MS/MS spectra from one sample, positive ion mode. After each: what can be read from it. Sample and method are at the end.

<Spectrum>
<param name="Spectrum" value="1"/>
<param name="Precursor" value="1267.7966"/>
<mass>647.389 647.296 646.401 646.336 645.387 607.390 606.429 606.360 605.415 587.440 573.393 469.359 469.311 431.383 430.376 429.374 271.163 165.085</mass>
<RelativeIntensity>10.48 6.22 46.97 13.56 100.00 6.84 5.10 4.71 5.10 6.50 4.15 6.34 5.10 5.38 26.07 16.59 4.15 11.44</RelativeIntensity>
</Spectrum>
Ion formula probably C70H116NaO18+. A better scan would help confirm this. Some main peaks are unassigned, so the spectrum may be mixed. Retention 7.5 min.

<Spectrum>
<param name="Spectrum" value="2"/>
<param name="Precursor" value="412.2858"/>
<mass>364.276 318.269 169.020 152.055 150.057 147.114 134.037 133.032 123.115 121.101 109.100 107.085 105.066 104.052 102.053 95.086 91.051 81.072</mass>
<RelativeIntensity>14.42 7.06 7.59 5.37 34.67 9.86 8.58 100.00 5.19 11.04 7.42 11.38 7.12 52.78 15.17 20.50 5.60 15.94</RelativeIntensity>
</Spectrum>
Tentatively the lipid FA 18:2 amide of methionine (C23H41NO3S, [M+H]+). Estimated probability 0.57. Retention 8.0 min.
Peaks:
95.086 C7H11+
104.052 C4H10NS+
107.085 C8H11+
109.100 C8H13+
121.101 C9H13+
123.115 C9H15+
133.032 C5H9O2S+
150.057 C5H12NO2S+

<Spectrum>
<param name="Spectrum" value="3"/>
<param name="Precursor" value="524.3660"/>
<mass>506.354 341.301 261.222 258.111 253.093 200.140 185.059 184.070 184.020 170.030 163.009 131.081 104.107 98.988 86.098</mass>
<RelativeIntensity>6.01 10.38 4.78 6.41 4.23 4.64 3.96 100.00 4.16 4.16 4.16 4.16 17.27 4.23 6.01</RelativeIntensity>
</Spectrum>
Composition C26H55NO7P+; not identified further. A better scan would help confirm this. Retention 8.0 min.

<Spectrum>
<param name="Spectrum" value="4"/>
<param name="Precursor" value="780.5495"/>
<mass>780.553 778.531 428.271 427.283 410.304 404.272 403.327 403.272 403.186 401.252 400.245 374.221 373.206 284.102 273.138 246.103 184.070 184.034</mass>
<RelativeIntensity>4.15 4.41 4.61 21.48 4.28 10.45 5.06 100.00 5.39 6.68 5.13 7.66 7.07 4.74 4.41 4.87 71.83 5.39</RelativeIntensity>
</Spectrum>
Likely formula C44H78NO8P ([M+H]+, ion C44H79NO8P+). Likely class: Glycerophospholipids. Estimated probability 0.81. Retention 8.1 min.
Peaks:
284.102 C13H19NO4P+
780.553 C44H79NO8P+ precursor

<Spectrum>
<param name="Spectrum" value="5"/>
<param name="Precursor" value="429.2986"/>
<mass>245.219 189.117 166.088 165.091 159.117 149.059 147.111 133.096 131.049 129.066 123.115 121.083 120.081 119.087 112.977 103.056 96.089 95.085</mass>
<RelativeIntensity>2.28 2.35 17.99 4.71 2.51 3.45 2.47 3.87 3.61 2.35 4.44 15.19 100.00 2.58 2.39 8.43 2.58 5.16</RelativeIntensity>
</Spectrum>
By mass alone: 120.081 C8H10N+, 95.085 C7H11+. Commonly read as 120.081 (phenylalanine immonium), though other structures fit. Retention 8.2 min.

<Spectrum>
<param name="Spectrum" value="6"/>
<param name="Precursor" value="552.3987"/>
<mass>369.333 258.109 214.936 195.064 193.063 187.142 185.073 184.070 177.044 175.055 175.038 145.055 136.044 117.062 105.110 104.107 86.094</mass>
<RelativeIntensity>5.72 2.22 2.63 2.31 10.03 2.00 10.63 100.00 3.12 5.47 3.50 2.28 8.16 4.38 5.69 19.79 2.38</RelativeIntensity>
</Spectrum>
Composition C28H59NO7P+; not identified further. Retention 8.3 min.

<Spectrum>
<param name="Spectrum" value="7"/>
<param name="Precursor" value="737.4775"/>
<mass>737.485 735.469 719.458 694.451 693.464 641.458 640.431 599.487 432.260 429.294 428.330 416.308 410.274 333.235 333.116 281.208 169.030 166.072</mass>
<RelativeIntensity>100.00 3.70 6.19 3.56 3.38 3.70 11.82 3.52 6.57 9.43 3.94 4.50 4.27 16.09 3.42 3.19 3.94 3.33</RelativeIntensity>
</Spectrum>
Likely formula C40H66N4O7 ([M+Na]+, ion C40H66N4NaO7+). Another ion of the same compound would help confirm this. Estimated probability 0.74. Retention 8.3 min.
Peaks:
166.072 C8H10N2O2+•
333.235 C16H33N2O5+
410.274 C23H37N3NaO2+
432.260 C25H35N3NaO2+
693.464 C39H64N3NaO6+•
694.451 C39H63N2NaO7+•
737.485 C40H66N4NaO7+ precursor

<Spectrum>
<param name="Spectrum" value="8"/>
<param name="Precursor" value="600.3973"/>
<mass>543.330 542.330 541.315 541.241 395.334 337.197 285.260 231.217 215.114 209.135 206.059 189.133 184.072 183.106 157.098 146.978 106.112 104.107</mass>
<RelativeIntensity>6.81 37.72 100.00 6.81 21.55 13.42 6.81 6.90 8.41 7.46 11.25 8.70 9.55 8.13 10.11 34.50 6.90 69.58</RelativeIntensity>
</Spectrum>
Ion formula probably C30H60NNaO7P+. Retention 8.3 min.

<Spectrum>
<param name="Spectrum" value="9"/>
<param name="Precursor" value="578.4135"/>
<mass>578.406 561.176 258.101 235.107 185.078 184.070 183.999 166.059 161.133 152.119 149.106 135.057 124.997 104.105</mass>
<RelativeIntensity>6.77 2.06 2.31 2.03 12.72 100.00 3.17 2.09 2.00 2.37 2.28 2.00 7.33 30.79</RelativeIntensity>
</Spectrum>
Composition C30H61NO7P+; not identified further. A better scan would help confirm this. Retention 8.4 min.

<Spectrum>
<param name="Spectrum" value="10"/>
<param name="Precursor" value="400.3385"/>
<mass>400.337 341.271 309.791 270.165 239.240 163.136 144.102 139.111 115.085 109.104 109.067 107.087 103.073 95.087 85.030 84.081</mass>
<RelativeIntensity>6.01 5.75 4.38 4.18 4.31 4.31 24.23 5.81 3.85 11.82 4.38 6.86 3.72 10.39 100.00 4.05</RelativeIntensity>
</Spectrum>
Composition C23H46NO4+; not identified further. A better scan would help confirm this. Some main peaks are unassigned, so the spectrum may be mixed. Retention 8.7 min.

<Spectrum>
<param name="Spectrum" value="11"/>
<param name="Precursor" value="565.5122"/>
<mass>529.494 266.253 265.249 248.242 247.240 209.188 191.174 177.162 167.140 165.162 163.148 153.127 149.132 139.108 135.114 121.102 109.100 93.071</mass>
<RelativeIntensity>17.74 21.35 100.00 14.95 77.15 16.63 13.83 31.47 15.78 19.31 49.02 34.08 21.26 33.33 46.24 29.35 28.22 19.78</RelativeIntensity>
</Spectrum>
Composition C36H69O4+; not identified further. Likely class: Fatty Acyls. Estimated probability 1.00. Retention 8.8 min.
Peaks:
109.100 C8H13+
121.102 C9H13+
149.132 C11H17+
153.127 C10H17O+
163.148 C12H19+
177.162 C13H21+
209.188 C14H25O+
247.240 C18H31+
529.494 C36H65O2+ loss of 2 H2O

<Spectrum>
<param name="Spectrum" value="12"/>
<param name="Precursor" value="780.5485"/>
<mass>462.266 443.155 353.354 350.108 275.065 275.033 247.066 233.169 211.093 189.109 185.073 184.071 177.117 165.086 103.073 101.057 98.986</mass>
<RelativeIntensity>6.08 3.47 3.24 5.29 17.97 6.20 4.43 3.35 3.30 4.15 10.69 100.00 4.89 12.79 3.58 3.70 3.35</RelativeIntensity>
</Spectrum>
Composition C44H79NO8P+; not identified further. Retention 9.1 min.

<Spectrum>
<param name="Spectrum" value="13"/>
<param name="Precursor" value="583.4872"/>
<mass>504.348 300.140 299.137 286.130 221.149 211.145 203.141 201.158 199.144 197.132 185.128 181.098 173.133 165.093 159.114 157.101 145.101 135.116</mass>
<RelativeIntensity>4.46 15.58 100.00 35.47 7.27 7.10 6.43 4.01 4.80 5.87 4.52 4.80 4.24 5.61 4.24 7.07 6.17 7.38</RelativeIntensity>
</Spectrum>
By mass alone: 157.101 C12H13+, 145.101 C11H13+, 135.116 C10H15+. Retention 9.4 min.

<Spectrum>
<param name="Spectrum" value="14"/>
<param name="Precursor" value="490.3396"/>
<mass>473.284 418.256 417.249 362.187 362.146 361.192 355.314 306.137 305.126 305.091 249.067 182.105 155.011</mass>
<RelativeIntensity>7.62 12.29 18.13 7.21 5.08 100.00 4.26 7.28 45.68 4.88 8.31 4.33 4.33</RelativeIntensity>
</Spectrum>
Ion formula probably C29H49NO3P+. Another ion of the same compound would help confirm this. Estimated probability 0.85. Retention 9.5 min.
Peaks:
249.067 C13H14O3P+
361.192 C21H30O3P+
362.187 C20H29NO3P+

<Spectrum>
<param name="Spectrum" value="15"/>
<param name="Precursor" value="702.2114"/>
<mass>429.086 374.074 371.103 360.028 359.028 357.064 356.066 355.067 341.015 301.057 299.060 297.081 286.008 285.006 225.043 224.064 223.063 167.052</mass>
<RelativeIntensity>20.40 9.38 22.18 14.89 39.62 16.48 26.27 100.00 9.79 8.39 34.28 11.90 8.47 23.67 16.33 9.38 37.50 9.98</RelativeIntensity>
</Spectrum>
Likely siloxane background ion. Estimated probability 0.95. Retention 9.7 min.

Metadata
Organism: Mus musculus
Instrument: maXis
Preparation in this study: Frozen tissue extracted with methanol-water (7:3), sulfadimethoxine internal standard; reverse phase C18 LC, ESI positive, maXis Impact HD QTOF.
Material: ileum
Background: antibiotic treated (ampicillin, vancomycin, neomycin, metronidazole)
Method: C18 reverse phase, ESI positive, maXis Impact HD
Extract: methanol-water (7:3)
Treatment: gavage of phenylalanocholic, leucocholic and tyrosocholic acid mix
Health: healthy
Project: Antibiotic Mice All Tissue
Tags: Antibiotics, Bile Acids, Mice tissue
